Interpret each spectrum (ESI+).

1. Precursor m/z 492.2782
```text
95.0830|0.064 <C7H11+>
105.0683|0.038
119.0837|0.225 <C9H11+>
133.0988|0.142 <C10H13+>
147.1142|0.038
149.1300|0.053 <C11H17+>
165.0824|0.038
175.1462|1.000 <C13H19+>
176.1506|0.167
193.1595|0.067
234.1922|0.065
235.1681|0.056 <C15H23O2+>
293.2038|0.053
353.2314|0.073 <C20H33O5+>
355.2054|0.077 <C19H31O6+>
375.2151|0.065 <C22H31O5+>
415.2280|0.388 <C21H35O8+ (loss of C2H7NO2)>
416.2310|0.049
421.1357|0.045
433.2197|0.046
435.2384|0.059
437.1989|0.044
```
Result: C23H42NO10+; most likely C23H38O10 as [M+NH4]+. No structure assigned. Class: Carboxylic acids and derivatives. Elutes at 5.5 min.
Structure candidates for C23H38O10 [M+NH4]+, most likely first: (4,6,7,9-tetraacetyloxy-5-propyldecan-2-yl) acetate, CCCC(C(CC(C)OC(C)=O)OC(C)=O)C(OC(C)=O)C(CC(C)OC(C)=O)OC(C)=O (9%); CCCC(CC(CC(CC(CC(C)OC(C)=O)OC(C)=O)OC(C)=O)OC(C)=O)OC(C)=O (in silico) (5%); other (86%)

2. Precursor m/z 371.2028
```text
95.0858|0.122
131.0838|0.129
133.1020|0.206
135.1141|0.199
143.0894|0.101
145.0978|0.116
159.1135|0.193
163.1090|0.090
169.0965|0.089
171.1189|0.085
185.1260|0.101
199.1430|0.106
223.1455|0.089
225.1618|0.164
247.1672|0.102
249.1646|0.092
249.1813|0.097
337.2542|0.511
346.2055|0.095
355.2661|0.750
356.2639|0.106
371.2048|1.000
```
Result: Ion formula probably C17H32NaO7+. This ion alone may not settle the call. Elutes at 5.5 min.

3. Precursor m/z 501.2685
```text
89.0601|0.148 <C4H9O2+>
95.0848|0.173 <C7H11+>
117.0715|0.250
119.0838|0.264 <C9H11+>
131.0797|0.210
145.0978|0.273
147.1187|0.156
155.1433|0.915 <C10H19O+>
157.0982|0.151 <C12H13+>
159.1163|0.247 <C12H15+>
171.1380|0.173 <C10H19O2+>
173.1510|0.594 <C10H21O2+>
175.1461|0.338 <C13H19+>
176.1531|0.347
177.1585|0.190
201.1621|0.506 <C15H21+>
202.1650|0.190
261.1830|0.239 <C17H25O2+>
378.1884|0.219
439.2155|0.247
498.2419|1.000
499.2413|0.727
```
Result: Ion formula probably C25H41O10+. This scan alone may not settle the call. Elutes at 5.5 min.

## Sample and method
Species: Homo sapiens
Mass spectrometer: maXis impact HD
Run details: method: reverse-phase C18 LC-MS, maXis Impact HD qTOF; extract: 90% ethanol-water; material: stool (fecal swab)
Study: American Gut Phase 1 - Metabolomics
